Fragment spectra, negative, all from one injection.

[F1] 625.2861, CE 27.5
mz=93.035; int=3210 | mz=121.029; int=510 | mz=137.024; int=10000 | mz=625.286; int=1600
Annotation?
C31H45O13-; most likely C31H46O13 as [M-H]-. No structure assigned. (p = 0.79).
Peak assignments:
625.286: C31H45O13- precursor
137.024: C7H5O3-
121.029: C7H5O2-
93.035: C6H5O-

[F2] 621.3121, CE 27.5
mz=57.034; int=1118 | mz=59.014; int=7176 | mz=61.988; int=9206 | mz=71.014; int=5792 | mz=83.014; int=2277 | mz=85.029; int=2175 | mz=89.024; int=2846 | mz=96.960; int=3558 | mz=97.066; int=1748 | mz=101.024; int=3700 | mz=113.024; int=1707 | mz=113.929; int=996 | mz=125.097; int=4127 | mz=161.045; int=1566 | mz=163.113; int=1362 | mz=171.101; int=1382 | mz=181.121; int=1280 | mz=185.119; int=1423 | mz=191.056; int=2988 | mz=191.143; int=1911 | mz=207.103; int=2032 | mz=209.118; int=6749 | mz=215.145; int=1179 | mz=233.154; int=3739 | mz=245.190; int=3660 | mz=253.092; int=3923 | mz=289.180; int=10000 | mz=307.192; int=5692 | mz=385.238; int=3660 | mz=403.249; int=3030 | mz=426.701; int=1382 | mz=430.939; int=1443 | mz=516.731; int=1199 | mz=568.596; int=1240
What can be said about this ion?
Best ion formula, uncertain: C29H49O14-.

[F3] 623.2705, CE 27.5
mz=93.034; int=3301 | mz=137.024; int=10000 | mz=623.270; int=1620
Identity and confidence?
Best ion formula, uncertain: C31H43O13-. (p = 0.89).
Peak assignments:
623.270: C31H43O13- precursor
137.024: C7H5O3-
93.034: C6H5O-

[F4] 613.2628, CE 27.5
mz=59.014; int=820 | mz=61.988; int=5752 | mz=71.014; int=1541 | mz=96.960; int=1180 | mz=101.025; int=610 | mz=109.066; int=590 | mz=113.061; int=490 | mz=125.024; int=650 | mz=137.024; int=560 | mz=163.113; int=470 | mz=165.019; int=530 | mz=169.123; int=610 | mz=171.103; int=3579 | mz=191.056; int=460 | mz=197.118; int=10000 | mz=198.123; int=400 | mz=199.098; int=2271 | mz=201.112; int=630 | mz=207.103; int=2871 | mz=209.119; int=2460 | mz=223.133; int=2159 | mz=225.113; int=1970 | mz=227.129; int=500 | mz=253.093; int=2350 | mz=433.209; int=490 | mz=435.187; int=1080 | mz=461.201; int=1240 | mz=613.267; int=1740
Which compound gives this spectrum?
Best ion formula, uncertain: C27H46ClO13-. (p = 0.63).
Peak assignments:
613.267: C27H46ClO13- precursor
435.187: C19H31O11- (C8H15ClO2 lost)
433.209: C20H33O10- (C7H13ClO3 lost)
253.093: C9H17O8-
227.129: C12H19O4-
225.113: C12H17O4-
209.119: C12H17O3-
207.103: C12H15O3-
199.098: C10H15O4-
197.118: C11H17O3-
191.056: C7H11O6-
171.103: C9H15O3-
169.123: C10H17O2-
165.019: C8H5O4-
163.113: C11H15O-
137.024: C7H5O3-
125.024: C6H5O3-
113.061: C6H9O2-
109.066: C7H9O-
101.025: C4H5O3-
71.014: C3H3O2-
59.014: C2H3O2-

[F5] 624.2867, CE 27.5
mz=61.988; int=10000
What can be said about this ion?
Tentative formulas, best first: C31H46NO10S- 0.12.

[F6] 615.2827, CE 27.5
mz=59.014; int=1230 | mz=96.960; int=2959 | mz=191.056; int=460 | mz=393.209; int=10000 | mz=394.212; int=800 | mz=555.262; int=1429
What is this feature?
Losses from the precursor: C2H4O2 to 555.262. By mass alone: 59.014 C2H3O2-.

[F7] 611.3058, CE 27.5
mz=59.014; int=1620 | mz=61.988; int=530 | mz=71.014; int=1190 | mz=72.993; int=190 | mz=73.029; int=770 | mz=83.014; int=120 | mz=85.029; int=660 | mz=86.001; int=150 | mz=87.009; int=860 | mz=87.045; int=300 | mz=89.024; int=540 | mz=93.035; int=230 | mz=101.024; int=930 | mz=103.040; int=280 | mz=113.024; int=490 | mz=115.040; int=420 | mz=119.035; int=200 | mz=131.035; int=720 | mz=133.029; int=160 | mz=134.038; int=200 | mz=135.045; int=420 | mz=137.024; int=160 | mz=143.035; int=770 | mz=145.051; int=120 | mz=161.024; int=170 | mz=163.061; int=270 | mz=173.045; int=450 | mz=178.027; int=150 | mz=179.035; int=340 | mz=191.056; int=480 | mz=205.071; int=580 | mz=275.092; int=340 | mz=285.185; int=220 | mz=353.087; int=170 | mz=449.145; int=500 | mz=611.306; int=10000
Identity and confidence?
By mass alone: 137.024 C7H5O3-, 119.035 C4H7O4-, 115.040 C5H7O3-, 113.024 C5H5O3-, 103.040 C4H7O3-, 101.024 C4H5O3-, 93.035 C6H5O-, 89.024 C3H5O3-, 87.045 C4H7O2-, 87.009 C3H3O3-, 85.029 C4H5O2-, 83.014 C4H3O2-, 73.029 C3H5O2-, 72.993 C2HO3-, 71.014 C3H3O2-, 59.014 C2H3O2-.

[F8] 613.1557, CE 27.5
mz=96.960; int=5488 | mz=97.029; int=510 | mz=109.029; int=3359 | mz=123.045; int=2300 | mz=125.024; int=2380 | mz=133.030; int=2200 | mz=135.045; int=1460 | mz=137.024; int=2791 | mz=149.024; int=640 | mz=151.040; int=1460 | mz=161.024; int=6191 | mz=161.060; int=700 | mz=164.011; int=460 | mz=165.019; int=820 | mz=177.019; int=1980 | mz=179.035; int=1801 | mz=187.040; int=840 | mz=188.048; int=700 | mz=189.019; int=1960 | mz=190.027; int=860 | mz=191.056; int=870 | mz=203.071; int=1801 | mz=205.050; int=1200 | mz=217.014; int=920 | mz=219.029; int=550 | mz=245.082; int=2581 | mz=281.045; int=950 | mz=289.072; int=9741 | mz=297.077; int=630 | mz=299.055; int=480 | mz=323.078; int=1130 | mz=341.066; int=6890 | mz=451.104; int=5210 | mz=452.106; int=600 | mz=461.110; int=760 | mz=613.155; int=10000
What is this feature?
Best ion formula, uncertain: C30H29O14-. (p = 0.59).
Peak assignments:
613.155: C30H29O14- precursor
461.110: C22H21O11- (C8H8O3 lost)
451.104: C24H19O9- (C6H10O5 lost)
341.066: C18H13O7-
323.078: C15H15O8-
297.077: C17H13O5-
289.072: C15H13O6-
245.082: C14H13O4-
219.029: C11H7O5-
205.050: C11H9O4-
203.071: C12H11O3-
191.056: C7H11O6-
187.040: C11H7O3-
179.035: C9H7O4-
177.019: C9H5O4-
165.019: C8H5O4-
161.060: C10H9O2-
161.024: C9H5O3-
151.040: C8H7O3-
149.024: C8H5O3-
137.024: C7H5O3-
135.045: C8H7O2-
133.030: C8H5O2-
125.024: C6H5O3-
123.045: C7H7O2-
109.029: C6H5O2-
97.029: C5H5O2-

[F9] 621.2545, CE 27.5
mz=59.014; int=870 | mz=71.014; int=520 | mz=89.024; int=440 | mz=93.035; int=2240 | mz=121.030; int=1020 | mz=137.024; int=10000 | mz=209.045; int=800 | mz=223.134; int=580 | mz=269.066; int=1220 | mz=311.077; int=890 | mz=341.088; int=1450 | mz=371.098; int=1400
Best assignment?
C31H41O13-; most likely C31H42O13 as [M-H]-. No structure assigned. (p = 0.82).
Peak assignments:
371.098: C16H19O10-
341.088: C15H17O9-
311.077: C14H15O8-
269.066: C12H13O7-
223.134: C13H19O3-
209.045: C10H9O5-
137.024: C7H5O3-
121.030: C7H5O2-
93.035: C6H5O-
89.024: C3H5O3-
71.014: C3H3O2-
59.014: C2H3O2-

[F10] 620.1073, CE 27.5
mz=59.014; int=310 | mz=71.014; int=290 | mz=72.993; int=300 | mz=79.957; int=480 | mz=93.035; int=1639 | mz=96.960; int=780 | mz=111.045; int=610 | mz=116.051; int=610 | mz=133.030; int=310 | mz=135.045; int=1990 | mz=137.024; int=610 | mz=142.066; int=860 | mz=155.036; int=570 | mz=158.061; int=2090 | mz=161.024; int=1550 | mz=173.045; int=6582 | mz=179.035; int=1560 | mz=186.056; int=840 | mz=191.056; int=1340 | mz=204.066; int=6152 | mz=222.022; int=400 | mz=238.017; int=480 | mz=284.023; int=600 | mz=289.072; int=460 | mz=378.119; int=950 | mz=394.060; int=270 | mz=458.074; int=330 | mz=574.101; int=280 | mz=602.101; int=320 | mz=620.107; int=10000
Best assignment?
Tentative formulas, best first: C27H26NO14S- 0.83. If right, neutral C27H27NO14S, [M-H]-. Under C27H26NO14S-: main product ions: 458.074 C21H16NO11-, 394.060 C17H16NO8S-, 378.119 C18H20NO8-, 289.072 C15H13O6-, 284.023 C11H10NO6S-, 204.066 C11H10NO3-, 191.056 C7H11O6-, 186.056 C11H8NO2-, 179.035 C9H7O4-, 173.045 C7H9O5-, 161.024 C9H5O3-, 158.061 C10H8NO-, 155.036 C7H7O4-, 142.066 C10H8N-, 137.024 C7H5O3-, 135.045 C8H7O2-, 133.030 C8H5O2-, 116.051 C8H6N-, 111.045 C6H7O2-, 96.960 HO4S-, 93.035 C6H5O-, 72.993 C2HO3-, 71.014 C3H3O2-, 59.014 C2H3O2-.

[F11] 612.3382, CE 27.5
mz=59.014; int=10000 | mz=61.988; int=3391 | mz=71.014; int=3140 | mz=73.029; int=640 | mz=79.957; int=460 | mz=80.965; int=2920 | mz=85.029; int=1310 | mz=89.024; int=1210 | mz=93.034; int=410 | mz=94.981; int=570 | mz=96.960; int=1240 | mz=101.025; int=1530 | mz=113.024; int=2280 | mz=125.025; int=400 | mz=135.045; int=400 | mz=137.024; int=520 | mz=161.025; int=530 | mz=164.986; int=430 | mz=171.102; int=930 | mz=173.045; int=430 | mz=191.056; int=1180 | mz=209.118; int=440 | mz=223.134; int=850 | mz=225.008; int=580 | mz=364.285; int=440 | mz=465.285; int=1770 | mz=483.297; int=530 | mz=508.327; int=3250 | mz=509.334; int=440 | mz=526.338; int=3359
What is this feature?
Best ion formula, uncertain: C31H50NO11-. (p = 0.59).
Peak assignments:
526.338: C28H48NO8- (C3H2O3 lost)
483.297: C26H43O8- (C5H7NO3 lost)
364.285: C22H38NO3-
223.134: C13H19O3-
191.056: C7H11O6-
173.045: C7H9O5-
171.102: C9H15O3-
161.025: C9H5O3-
137.024: C7H5O3-
135.045: C8H7O2-
125.025: C6H5O3-
113.024: C5H5O3-
101.025: C4H5O3-
93.034: C6H5O-
89.024: C3H5O3-
85.029: C4H5O2-
73.029: C3H5O2-
71.014: C3H3O2-
59.014: C2H3O2-

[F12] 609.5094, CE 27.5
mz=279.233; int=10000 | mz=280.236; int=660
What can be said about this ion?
Best ion formula, uncertain: C37H69O6-.
Peak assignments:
279.233: C18H31O2-

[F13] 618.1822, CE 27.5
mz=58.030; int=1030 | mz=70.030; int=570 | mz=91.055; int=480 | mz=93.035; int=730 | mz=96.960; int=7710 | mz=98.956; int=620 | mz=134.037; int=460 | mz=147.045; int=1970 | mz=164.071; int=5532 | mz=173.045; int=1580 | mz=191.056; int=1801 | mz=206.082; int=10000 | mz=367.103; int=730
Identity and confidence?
By mass alone: 93.035 C6H5O-, 70.030 C3H4NO-, 58.030 C2H4NO-.

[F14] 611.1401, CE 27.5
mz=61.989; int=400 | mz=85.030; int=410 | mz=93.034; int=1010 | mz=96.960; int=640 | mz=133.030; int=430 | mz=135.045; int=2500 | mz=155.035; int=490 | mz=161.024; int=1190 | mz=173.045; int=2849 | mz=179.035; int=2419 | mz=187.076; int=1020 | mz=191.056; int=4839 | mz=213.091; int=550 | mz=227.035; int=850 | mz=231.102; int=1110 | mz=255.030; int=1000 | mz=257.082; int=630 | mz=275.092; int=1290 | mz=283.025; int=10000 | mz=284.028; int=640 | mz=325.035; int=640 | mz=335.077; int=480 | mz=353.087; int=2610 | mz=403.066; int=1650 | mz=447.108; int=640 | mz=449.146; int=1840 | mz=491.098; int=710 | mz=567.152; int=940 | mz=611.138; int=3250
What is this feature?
Best ion formula, uncertain: C30H27O14-. (p = 0.83).
Peak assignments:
611.138: C30H27O14- precursor
567.152: C29H27O12- (CO2 lost)
491.098: C26H19O10- (C4H8O4 lost)
447.108: C25H19O8- (C5H8O6 lost)
353.087: C16H17O9-
335.077: C16H15O8-
275.092: C15H15O5-
257.082: C15H13O4-
231.102: C14H15O3-
227.035: C13H7O4-
191.056: C7H11O6-
187.076: C12H11O2-
179.035: C9H7O4-
173.045: C7H9O5-
161.024: C9H5O3-
155.035: C7H7O4-
135.045: C8H7O2-
133.030: C8H5O2-
93.034: C6H5O-
85.030: C4H5O2-

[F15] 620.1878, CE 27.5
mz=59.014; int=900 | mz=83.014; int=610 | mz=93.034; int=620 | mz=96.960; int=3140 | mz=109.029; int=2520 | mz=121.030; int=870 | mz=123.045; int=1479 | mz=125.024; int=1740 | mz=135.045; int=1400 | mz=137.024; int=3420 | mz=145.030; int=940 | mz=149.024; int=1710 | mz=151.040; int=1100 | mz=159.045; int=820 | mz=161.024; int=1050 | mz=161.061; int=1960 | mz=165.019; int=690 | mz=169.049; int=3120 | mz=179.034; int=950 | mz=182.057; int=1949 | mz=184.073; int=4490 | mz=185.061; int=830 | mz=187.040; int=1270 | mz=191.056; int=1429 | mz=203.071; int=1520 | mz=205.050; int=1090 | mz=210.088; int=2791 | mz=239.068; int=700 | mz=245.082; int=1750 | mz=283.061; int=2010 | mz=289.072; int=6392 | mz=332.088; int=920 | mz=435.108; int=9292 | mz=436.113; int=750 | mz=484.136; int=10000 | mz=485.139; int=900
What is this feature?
By mass alone: 137.024 C7H5O3-, 125.024 C6H5O3-, 123.045 C7H7O2-, 109.029 C6H5O2-, 93.034 C6H5O-, 83.014 C4H3O2-, 59.014 C2H3O2-.

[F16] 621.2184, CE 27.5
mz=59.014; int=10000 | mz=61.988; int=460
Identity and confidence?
Best ion formula, uncertain: C30H37O14-. (p = 0.88).
Peak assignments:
59.014: C2H3O2-

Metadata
Organism listed for the study: Coffea arabica
Mass spectrometer: Q Exactive
Data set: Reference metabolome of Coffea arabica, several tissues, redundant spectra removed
